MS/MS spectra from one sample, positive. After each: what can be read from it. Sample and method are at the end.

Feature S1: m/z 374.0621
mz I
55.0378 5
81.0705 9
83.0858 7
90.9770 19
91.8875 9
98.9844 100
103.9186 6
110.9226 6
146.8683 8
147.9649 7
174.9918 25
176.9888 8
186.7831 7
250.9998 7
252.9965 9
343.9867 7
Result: Likely inorganic or metal-containing ion. Estimated probability 0.80. Elutes at 4.6 min.

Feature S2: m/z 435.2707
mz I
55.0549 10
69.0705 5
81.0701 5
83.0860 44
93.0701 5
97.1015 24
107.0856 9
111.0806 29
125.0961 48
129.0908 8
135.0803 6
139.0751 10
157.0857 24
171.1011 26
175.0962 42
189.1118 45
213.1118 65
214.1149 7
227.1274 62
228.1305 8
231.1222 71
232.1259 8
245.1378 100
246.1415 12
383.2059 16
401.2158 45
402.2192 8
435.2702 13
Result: By mass alone: 157.0857 C8H13O3+, 135.0803 C9H11O+, 129.0908 C7H13O2+, 125.0961 C8H13O+, 111.0806 C7H11O+, 107.0856 C8H11+, 97.1015 C7H13+, 83.0860 C6H11+, 81.0701 C6H9+. No formula scored well. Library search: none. Elutes at 3.8 min.

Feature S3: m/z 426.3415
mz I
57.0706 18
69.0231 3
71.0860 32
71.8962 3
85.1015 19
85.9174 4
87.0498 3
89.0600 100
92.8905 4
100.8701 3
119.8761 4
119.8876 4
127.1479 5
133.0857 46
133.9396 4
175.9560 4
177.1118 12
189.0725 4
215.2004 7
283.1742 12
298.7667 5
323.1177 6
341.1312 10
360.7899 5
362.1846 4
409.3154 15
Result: [M+NH4]+ of C21H44O7; a weak lead is CCCCCCCCCOCCOCCOCCOCCOCCOCCO or something close to it. Estimated probability 0.51. Elutes at 5.1 min.
Possible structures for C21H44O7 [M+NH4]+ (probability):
- CCCCCCCCCOCCOCCOCCOCCOCCOCCO (0.37)
- CC(C)CCCCCCOCCOCCOCCOCCOCCOCCO (in silico) (0.04)
- none of these (0.59)
Peak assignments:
- 57.0706 C4H9+
- 71.0860 C5H11+
- 85.1015 C6H13+
- 89.0600 C4H9O2+
- 127.1479 C9H19+
- 133.0857 C6H13O3+
- 177.1118 C8H17O4+
- 215.2004 C13H27O2+
- 409.3154 C21H45O7+

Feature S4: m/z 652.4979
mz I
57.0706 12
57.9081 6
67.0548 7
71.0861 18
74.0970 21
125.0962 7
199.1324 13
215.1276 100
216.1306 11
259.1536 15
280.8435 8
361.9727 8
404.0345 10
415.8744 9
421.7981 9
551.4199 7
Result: Tentative composition C34H70NO10+. The call may need more than this one scan. Estimated probability 0.73. Elutes at 6.7 min.
Peak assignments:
- 57.0706 C4H9+
- 67.0548 C5H7+
- 71.0861 C5H11+
- 125.0962 C8H13O+
- 199.1324 C11H19O3+
- 215.1276 C11H19O4+
- 259.1536 C13H23O5+

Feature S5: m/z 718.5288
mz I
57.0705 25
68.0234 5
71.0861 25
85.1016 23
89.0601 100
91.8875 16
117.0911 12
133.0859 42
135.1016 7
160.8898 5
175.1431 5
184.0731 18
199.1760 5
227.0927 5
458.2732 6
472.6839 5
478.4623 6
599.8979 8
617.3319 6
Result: C35H76NO13+; most likely C35H72O13 as [M+NH4]+. No structure assigned. Likely class: Organooxygen compounds. This scan alone may not settle the call. Estimated probability 0.89. Elutes at 5.6 min.
Possible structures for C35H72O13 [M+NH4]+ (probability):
- CCCCCCCCCCCOCCOCCOCCOCCOCCOCCOCCOCCOCCOCCOCCOCCO (0.39)
- none of these (0.61)
Peak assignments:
- 57.0705 C4H9+
- 71.0861 C5H11+
- 85.1016 C6H13+
- 89.0601 C4H9O2+
- 117.0911 C6H13O2+
- 133.0859 C6H13O3+
- 135.1016 C6H15O3+
- 184.0731 C9H12O4+•

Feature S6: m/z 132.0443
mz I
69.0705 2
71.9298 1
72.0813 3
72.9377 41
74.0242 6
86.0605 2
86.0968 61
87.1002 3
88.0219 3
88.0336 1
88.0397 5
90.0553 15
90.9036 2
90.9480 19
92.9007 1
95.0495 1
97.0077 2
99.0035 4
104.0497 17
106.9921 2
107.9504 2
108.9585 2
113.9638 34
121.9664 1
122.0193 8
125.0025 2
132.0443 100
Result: Tentative composition C8H6NO+. The call may need more than this one scan. Much of the strong signal is not assigned to this ion. Elutes at 1.2 min.

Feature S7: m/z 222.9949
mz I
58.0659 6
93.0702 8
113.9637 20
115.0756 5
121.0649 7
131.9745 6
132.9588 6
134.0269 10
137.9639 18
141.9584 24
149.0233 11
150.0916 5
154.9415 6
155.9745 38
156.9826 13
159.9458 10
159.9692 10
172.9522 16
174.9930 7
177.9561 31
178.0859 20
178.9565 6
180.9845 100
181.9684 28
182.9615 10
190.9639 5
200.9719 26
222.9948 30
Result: [M+H]+ of C4H6N4O3S2; best candidate, uncertain: acetazolamide, CC(=O)Nc1nnc(S(N)(=O)=O)s1. Estimated probability 0.68. Elutes at 1.1 min.
Possible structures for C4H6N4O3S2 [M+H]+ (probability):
- acetazolamide, CC(=O)Nc1nnc(S(N)(=O)=O)s1 (0.68)
- none of these (0.32)
Peak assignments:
- 113.9637 C3NO2S+
- 131.9745 C3H2NO3S+
- 222.9948 precursor

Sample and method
Organism or sample type: Homo sapiens
Instrument: Q Exactive
Study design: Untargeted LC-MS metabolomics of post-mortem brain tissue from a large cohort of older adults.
This injection: material: brain tissue
Title: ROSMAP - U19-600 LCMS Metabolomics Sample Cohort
